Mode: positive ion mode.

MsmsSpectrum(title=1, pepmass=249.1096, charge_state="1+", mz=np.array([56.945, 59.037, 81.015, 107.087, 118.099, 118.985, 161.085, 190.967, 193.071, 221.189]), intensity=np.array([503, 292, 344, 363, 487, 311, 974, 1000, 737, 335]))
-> Best ion formula, uncertain: C12H18NaO4+. Another ion of the same compound would help confirm this. It comes off at 8.7 min.

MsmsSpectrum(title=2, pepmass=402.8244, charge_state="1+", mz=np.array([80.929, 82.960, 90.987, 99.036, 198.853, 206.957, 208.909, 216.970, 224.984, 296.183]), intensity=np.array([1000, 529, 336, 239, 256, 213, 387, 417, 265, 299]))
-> Likely inorganic or metal-containing ion. This scan alone may not settle the call. It comes off at 8.7 min.

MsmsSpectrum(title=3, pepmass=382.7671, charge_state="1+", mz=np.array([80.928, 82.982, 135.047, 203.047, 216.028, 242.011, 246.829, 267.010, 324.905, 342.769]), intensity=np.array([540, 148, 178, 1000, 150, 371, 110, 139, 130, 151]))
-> Likely inorganic or metal-containing ion. It comes off at 8.6 min.

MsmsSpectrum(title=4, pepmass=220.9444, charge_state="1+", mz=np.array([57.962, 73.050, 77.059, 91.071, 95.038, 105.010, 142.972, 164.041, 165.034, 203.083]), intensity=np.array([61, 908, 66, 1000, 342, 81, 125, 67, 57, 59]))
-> Likely siloxane background ion. This scan alone may not settle the call. It comes off at 8.6 min.

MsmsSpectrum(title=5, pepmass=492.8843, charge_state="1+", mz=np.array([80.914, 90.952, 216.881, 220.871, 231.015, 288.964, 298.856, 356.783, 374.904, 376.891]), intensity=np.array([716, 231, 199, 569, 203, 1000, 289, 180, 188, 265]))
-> Likely inorganic or metal-containing ion. It comes off at 8.7 min.

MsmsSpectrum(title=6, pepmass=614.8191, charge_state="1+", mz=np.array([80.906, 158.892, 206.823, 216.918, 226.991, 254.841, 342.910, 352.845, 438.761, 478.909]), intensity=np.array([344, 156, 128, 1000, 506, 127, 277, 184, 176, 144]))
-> Likely inorganic or metal-containing ion. It comes off at 8.7 min.

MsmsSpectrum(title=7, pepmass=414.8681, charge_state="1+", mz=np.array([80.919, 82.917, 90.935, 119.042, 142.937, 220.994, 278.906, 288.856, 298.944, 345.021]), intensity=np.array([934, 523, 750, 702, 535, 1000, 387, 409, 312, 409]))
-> Likely inorganic or metal-containing ion. This scan alone may not settle the call. It comes off at 8.7 min.

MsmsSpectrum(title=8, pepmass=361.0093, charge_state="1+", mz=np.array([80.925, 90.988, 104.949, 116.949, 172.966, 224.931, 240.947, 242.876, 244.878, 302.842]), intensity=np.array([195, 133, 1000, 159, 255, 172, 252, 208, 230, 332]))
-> Likely inorganic or metal-containing ion. It comes off at 8.7 min.

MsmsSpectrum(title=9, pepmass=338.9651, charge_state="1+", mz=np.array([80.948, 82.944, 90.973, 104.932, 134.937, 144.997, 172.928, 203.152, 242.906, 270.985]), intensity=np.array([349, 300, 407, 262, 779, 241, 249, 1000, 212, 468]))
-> Likely inorganic or metal-containing ion. It comes off at 8.7 min.

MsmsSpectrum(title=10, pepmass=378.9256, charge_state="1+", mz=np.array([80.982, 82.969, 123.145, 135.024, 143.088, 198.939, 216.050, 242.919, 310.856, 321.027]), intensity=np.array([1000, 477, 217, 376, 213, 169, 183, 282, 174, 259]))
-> Likely inorganic or metal-containing ion. This scan alone may not settle the call. It comes off at 8.7 min.

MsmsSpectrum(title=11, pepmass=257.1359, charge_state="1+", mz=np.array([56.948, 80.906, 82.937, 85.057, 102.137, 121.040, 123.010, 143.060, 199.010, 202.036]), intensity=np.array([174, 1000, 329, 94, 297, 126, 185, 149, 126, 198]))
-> Not annotated. It comes off at 8.7 min.

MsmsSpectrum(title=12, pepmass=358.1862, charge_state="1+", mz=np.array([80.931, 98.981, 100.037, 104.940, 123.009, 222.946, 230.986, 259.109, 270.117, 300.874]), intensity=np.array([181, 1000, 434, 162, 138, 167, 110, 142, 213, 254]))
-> Composition C17H28NO7+; not identified further. This scan alone may not settle the call. Some main peaks are unassigned, so the spectrum may be mixed. It comes off at 8.6 min.

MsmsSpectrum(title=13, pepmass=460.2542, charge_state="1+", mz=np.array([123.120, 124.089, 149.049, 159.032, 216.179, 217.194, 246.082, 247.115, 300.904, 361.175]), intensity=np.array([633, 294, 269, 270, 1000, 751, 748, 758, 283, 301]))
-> Best ion formula, uncertain: C22H38NO9+. This scan alone may not settle the call. Some main peaks are unassigned, so the spectrum may be mixed. It comes off at 8.7 min.

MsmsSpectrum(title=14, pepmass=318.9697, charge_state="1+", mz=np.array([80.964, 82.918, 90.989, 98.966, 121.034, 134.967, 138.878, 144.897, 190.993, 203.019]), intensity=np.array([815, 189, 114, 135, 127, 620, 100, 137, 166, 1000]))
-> Likely inorganic or metal-containing ion. This scan alone may not settle the call. It comes off at 8.7 min.

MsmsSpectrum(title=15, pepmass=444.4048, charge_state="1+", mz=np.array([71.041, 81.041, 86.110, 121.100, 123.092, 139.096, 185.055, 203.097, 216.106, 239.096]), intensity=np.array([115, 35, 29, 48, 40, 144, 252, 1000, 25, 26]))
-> Best ion formula, uncertain: C26H54NO4+. This scan alone may not settle the call. Some main peaks are unassigned, so the spectrum may be mixed. It comes off at 8.7 min.

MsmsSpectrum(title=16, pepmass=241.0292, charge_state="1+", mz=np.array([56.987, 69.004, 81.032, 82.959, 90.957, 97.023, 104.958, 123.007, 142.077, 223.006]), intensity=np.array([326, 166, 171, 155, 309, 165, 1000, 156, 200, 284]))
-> Best ion formula, uncertain: C12H10NaO2S+. Another ion of the same compound would help confirm this. Some main peaks are unassigned, so the spectrum may be mixed. It comes off at 8.7 min.

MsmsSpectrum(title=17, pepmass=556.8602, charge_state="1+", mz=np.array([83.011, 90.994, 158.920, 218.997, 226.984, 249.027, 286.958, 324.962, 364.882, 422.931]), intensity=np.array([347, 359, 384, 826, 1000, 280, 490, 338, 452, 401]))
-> Likely inorganic or metal-containing ion. It comes off at 8.7 min.

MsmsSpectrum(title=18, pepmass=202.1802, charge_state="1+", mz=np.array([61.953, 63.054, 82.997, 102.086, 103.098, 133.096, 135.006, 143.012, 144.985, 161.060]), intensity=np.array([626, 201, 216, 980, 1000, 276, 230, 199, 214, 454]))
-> Best ion formula, uncertain: C11H24NO2+. Some main peaks are unassigned, so the spectrum may be mixed. It comes off at 8.7 min.

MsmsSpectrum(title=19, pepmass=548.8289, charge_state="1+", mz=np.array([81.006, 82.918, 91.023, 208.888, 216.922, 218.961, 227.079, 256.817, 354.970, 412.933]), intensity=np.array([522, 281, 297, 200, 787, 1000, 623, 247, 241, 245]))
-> Likely inorganic or metal-containing ion. It comes off at 8.6 min.

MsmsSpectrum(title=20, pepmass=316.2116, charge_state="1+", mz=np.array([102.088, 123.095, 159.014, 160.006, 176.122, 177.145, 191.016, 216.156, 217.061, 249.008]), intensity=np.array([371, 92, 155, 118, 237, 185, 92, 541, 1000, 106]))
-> Composition C16H30NO5+; not identified further. This scan alone may not settle the call. Some main peaks are unassigned, so the spectrum may be mixed. It comes off at 8.7 min.

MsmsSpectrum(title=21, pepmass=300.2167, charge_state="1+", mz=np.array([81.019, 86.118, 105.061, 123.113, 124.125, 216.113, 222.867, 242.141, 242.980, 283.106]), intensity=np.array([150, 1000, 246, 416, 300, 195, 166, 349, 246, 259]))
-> Best ion formula, uncertain: C16H30NO4+. Some main peaks are unassigned, so the spectrum may be mixed. It comes off at 8.7 min.

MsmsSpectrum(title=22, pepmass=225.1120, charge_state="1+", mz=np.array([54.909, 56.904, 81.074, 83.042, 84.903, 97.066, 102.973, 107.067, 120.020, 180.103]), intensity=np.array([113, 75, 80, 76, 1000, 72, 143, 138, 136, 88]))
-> Composition C12H17O4+; not identified further. This scan alone may not settle the call. Some main peaks are unassigned, so the spectrum may be mixed. It comes off at 8.7 min.

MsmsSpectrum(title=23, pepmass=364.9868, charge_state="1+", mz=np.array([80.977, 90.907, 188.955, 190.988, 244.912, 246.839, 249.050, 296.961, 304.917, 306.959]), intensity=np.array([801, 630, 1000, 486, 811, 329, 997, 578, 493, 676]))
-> Likely inorganic or metal-containing ion. It comes off at 8.7 min.

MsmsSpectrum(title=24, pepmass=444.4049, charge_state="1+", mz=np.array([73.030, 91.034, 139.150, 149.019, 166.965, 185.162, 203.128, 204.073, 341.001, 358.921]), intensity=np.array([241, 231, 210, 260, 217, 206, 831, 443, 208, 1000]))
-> Best ion formula, uncertain: C26H54NO4+. Some main peaks are unassigned, so the spectrum may be mixed. It comes off at 8.7 min.

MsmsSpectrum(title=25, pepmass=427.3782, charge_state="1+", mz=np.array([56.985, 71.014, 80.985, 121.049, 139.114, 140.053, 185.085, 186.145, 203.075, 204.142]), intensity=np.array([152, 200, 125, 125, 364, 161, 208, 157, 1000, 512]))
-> Composition C26H51O4+; not identified further. This scan alone may not settle the call. Some main peaks are unassigned, so the spectrum may be mixed. It comes off at 8.7 min.

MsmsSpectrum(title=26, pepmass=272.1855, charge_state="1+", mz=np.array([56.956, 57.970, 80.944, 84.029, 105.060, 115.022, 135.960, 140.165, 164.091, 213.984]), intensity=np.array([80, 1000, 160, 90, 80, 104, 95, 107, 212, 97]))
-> Best ion formula, uncertain: C14H26NO4+. Some main peaks are unassigned, so the spectrum may be mixed. It comes off at 8.7 min.

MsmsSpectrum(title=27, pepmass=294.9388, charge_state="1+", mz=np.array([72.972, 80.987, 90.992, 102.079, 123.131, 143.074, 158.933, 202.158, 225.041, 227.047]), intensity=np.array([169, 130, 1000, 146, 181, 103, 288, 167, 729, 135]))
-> Likely salt cluster ion: C4O4F6Na3+. This scan alone may not settle the call. It comes off at 8.7 min.

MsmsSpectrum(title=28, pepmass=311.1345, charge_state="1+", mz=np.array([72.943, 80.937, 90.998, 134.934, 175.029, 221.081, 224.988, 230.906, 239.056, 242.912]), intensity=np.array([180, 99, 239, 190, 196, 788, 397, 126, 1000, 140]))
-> Likely siloxane background ion. This scan alone may not settle the call. It comes off at 8.7 min.

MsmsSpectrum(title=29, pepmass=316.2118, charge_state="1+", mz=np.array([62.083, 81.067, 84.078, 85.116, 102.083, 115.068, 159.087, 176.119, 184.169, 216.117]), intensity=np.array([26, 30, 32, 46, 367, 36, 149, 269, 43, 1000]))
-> Composition C16H30NO5+; not identified further. This scan alone may not settle the call. Some main peaks are unassigned, so the spectrum may be mixed. It comes off at 8.7 min.

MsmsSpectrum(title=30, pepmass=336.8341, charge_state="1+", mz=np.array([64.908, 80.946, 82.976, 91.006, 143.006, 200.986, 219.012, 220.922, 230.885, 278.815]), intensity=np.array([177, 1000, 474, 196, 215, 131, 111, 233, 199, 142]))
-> Likely inorganic or metal-containing ion. It comes off at 8.7 min.

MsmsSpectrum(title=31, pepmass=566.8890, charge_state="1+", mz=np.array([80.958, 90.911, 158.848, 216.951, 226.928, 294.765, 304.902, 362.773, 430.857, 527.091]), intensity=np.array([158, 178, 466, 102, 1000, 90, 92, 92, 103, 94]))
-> Likely inorganic or metal-containing ion. It comes off at 8.7 min.

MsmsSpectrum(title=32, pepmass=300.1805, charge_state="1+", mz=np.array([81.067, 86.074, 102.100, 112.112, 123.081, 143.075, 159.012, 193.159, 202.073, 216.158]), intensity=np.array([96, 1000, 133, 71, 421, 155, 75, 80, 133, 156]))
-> Best ion formula, uncertain: C15H26NO5+. This scan alone may not settle the call. It comes off at 8.7 min.

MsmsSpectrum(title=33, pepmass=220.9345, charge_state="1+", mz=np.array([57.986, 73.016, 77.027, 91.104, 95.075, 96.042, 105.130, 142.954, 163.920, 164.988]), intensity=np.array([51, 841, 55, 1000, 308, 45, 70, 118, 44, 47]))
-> Likely siloxane background ion. This scan alone may not settle the call. It comes off at 8.7 min.

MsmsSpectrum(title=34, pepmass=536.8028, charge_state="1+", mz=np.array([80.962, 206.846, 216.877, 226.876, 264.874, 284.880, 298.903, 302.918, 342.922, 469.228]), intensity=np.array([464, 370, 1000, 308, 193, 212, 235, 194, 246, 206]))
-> Likely inorganic or metal-containing ion. It comes off at 8.6 min.

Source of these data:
Organism: Homo sapiens
Acquired on: Orbitrap Eclipse
Preparation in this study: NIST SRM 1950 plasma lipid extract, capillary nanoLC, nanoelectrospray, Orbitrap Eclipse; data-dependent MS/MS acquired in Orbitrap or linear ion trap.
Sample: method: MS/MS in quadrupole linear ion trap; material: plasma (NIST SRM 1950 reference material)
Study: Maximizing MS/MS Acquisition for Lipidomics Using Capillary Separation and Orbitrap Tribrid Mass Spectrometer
